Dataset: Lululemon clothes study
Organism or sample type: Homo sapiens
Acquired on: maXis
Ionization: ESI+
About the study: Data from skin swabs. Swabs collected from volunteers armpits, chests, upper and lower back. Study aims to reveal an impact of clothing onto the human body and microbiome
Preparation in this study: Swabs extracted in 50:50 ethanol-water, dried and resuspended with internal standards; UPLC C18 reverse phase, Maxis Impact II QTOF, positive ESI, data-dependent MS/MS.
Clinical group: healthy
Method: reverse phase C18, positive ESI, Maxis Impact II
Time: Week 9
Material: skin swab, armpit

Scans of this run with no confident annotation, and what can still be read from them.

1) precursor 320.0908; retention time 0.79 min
276.0670	999	C17H10NO3+
320.0926	878	C19H14NO4+ (precursor)
258.0572	310
230.0622	243
248.0692	222	C16H10NO2+
277.0692	206
292.0985	188	C18H14NO3+
232.0746	173	C16H10NO+
302.0819	160	C19H12NO3+
212.0515	147
230.0967	119	C17H12N+
294.0800	103
202.0672	98	C15H8N+
191.0462	95
202.0414	90
214.0586	88
274.0959	88
220.0779	83	C15H10NO+
Call: Tentative composition C19H14NO4+. (p = 0.63)

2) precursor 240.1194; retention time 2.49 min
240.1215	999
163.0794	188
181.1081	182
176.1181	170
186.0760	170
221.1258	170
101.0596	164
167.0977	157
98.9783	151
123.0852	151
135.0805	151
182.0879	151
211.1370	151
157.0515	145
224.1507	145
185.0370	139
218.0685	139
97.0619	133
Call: Tentative composition C10H19NNaO4+. Another ion of the same compound would help confirm this.

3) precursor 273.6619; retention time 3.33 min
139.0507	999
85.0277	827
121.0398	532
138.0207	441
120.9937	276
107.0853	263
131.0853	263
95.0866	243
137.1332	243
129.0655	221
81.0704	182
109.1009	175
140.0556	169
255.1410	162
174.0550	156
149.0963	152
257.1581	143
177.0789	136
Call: Not annotated.

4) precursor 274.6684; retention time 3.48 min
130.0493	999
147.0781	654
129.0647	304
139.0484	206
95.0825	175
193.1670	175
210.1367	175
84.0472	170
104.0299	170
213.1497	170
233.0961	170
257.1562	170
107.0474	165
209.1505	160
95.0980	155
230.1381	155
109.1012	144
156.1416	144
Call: No confident match or formula.

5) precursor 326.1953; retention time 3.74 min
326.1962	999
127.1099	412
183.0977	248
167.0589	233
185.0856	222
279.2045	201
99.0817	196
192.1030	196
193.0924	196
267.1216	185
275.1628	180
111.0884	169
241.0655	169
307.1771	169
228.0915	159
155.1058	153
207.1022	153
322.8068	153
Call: Tentative composition C17H28NO5+. The call may need more than this one scan.

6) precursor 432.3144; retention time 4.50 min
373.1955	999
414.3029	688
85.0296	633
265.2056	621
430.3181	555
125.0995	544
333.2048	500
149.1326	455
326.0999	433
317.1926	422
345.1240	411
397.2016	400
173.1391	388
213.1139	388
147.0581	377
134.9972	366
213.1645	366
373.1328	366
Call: Tentative composition C26H42NO4+. A better scan would help confirm this.

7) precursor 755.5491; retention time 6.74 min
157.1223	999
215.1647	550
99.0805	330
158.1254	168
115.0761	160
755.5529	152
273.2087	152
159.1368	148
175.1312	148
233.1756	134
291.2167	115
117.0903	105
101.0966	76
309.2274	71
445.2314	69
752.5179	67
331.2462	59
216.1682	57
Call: Formula candidates: C46H75O8+ 0.16.
